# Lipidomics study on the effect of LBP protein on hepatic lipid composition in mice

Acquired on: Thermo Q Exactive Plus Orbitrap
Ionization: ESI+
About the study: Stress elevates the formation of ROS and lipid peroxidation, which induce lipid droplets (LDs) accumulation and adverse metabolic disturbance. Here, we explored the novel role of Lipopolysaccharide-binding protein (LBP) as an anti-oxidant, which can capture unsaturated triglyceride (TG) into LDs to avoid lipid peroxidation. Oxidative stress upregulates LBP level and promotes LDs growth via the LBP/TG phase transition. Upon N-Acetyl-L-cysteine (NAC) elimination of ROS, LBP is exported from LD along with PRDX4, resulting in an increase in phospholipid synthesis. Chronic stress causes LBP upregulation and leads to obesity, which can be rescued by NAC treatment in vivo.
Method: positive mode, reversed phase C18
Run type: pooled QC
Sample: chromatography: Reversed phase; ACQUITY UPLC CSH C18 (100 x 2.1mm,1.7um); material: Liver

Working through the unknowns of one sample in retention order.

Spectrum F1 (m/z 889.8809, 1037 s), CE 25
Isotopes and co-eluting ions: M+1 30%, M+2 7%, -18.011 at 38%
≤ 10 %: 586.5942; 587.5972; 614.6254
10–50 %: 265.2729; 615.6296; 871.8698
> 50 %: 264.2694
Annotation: Ion formula C58H114NO4+; adduct and structure open. The selected precursor is its M+1 isotope peak.

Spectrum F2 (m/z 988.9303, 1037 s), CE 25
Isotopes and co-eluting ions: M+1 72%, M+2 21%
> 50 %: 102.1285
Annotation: Tentative composition C63H122NO6+. Likely class: Glycerolipids.

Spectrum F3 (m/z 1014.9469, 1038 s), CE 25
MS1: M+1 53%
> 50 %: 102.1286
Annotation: Tentative composition C65H124NO6+. Likely class: Glycerolipids. This scan alone may not settle the call.

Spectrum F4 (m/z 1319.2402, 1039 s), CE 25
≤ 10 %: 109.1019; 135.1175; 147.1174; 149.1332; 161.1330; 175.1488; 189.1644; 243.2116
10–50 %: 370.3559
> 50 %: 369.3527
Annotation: Ion formula C90H160NO4+; adduct and structure open. Another ion of the same compound would help confirm this.

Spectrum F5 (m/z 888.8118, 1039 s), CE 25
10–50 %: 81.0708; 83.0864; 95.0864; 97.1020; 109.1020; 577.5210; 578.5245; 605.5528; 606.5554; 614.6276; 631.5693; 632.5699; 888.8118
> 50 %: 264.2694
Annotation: Ion formula C57H107O6+; adduct and structure open. The selected precursor is its M+1 isotope peak. The spectrum may be mixed.

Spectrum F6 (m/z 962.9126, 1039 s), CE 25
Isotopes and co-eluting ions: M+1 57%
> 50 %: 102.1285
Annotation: Tentative composition C61H120NO6+. This scan alone may not settle the call.

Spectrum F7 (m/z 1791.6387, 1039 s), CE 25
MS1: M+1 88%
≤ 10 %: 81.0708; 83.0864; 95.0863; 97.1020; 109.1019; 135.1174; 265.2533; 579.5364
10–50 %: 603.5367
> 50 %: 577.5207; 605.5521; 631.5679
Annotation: Ion formula C114H216NO12+; adduct and structure open. Another ion of the same compound would help confirm this. Some main peaks are unassigned, so the spectrum may be mixed.

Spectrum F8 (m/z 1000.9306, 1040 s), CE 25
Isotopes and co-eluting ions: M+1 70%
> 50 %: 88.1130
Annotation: Tentative composition C64H122NO6+. This scan alone may not settle the call.

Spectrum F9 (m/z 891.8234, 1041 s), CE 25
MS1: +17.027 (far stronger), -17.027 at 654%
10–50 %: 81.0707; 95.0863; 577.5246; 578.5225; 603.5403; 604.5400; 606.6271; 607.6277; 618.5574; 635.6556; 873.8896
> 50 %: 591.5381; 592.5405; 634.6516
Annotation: Ion formula C56H108NO6+; adduct and structure open. The selected precursor is its M+1 isotope peak.

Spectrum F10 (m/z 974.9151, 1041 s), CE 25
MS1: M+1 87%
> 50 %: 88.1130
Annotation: Tentative composition C62H120NO6+. Likely class: Glycerolipids. This scan alone may not settle the call.

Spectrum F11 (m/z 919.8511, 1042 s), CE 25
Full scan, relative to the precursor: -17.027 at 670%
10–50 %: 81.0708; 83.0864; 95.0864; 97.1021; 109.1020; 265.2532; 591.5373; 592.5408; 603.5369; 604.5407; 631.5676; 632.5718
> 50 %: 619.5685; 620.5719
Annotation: Ion formula C58H112NO6+; adduct and structure open. The selected precursor is its M+1 isotope peak.

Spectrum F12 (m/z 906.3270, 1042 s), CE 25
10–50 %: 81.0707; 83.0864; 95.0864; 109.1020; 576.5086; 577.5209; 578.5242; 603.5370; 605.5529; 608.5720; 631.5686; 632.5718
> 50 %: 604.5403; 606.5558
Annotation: Fragments with one fitting formula: 109.1020 C8H13+, 95.0864 C7H11+, 83.0864 C6H11+, 81.0707 C6H9+. The spectrum may be mixed.

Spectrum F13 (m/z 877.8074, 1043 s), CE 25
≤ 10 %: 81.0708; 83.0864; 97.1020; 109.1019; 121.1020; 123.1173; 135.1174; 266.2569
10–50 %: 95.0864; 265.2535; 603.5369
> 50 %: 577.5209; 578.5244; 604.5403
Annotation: Ion formula C55H106NO6+; adduct and structure open. The selected precursor is its M+1 isotope peak.

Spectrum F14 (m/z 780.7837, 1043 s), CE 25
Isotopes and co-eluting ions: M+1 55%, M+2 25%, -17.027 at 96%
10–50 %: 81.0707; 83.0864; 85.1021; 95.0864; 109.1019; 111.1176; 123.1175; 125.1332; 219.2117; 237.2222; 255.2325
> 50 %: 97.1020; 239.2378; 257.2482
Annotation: Main product ions: 239.2378 C16H31O+, 111.1176 C8H15+, 109.1019 C8H13+, 97.1020 C7H13+, 95.0864 C7H11+, 83.0864 C6H11+. Tentative composition C50H102NO4+.

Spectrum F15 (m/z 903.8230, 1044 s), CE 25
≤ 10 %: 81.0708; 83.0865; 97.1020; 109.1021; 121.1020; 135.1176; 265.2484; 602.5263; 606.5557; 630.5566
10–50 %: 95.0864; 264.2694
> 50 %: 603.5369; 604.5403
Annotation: Ion formula C57H108NO6+; adduct and structure open. The selected precursor is its M+1 isotope peak.

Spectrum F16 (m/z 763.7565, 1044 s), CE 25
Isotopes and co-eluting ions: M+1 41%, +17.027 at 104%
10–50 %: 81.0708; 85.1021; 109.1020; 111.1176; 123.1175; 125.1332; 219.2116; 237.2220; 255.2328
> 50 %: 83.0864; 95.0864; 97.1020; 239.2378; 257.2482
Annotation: Peaks explained: 111.1176 C8H15+, 109.1020 C8H13+, 97.1020 C7H13+, 95.0864 C7H11+, 85.1021 C6H13+, 83.0864 C6H11+. Tentative composition C50H99O4+.

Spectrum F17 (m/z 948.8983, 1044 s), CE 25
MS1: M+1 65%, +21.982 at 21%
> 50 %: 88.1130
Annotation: Tentative composition C60H118NO6+.

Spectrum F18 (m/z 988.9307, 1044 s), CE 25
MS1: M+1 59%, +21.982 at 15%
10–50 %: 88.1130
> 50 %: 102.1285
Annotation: Tentative composition C63H122NO6+.

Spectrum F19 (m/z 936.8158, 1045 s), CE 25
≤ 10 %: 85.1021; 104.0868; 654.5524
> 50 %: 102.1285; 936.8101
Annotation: Tentative composition C59H108NaO6+. The selected precursor is its M+1 isotope peak. The spectrum may be mixed.

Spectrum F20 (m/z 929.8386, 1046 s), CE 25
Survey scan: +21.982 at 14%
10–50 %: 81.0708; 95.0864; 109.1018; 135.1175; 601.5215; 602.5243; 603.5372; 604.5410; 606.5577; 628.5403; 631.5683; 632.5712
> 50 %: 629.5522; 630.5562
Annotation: Ion formula C59H110NO6+; adduct and structure open. The selected precursor is its M+1 isotope peak.

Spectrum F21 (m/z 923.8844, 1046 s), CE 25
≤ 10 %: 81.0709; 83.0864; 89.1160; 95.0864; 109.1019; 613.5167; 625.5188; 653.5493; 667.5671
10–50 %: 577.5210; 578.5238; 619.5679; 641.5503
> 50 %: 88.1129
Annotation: Ion formula C58H116NO6+; adduct and structure open. Likely class: Glycerolipids. The selected precursor is its M+1 isotope peak. The spectrum may be mixed.

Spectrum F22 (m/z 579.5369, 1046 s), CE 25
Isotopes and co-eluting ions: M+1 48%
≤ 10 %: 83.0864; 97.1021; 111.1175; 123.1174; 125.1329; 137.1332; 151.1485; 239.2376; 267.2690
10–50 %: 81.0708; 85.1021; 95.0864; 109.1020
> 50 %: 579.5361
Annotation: Fragments: 109.1020 C8H13+, 95.0864 C7H11+, 85.1021 C6H13+. C37H71O4+; most likely C37H72O5 as [M+H-H2O]+. No structure assigned. Likely class: Glycerolipids.

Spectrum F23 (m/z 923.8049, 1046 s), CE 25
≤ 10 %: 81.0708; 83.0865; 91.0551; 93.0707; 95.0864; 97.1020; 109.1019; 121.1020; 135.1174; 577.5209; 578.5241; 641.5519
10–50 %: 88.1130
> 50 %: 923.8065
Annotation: Ion formula C58H108NaO6+; adduct and structure open. Likely class: Glycerolipids.

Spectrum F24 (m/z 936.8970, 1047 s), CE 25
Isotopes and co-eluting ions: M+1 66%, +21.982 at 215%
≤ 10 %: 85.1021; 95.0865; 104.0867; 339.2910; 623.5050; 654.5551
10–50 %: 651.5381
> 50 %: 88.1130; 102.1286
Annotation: Ion formula C59H118NO6+; adduct and structure open. Likely class: Glycerolipids. This scan alone may not settle the call.

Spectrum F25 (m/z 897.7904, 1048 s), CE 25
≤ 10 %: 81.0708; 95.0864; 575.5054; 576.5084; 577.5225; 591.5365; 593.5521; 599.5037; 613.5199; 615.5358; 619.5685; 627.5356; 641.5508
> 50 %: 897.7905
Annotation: Fragments with one fitting formula: 95.0864 C7H11+, 81.0708 C6H9+.

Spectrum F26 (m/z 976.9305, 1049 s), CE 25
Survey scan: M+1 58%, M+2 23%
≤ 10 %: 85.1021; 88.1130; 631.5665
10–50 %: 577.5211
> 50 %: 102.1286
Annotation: Tentative composition C62H122NO6+.

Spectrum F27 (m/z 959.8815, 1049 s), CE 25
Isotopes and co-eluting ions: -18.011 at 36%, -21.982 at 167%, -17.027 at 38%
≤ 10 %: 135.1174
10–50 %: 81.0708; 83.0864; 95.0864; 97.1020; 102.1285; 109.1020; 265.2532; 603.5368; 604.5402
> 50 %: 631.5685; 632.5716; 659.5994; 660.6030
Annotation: Tentative composition C60H115N2O6+. Another ion of the same compound would help confirm this.

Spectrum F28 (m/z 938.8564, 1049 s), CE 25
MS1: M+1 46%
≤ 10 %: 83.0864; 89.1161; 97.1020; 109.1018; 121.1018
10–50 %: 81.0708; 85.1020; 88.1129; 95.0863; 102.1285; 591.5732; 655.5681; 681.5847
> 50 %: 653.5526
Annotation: Tentative composition C61H112NO5+. Likely class: Glycerolipids.

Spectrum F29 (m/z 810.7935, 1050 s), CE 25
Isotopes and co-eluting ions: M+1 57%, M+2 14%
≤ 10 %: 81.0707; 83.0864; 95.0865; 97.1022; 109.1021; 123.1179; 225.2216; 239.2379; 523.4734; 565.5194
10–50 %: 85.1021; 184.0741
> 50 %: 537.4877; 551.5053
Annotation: Ion formula C51H104NO5+; adduct and structure open. This scan alone may not settle the call. Some main peaks are unassigned, so the spectrum may be mixed.
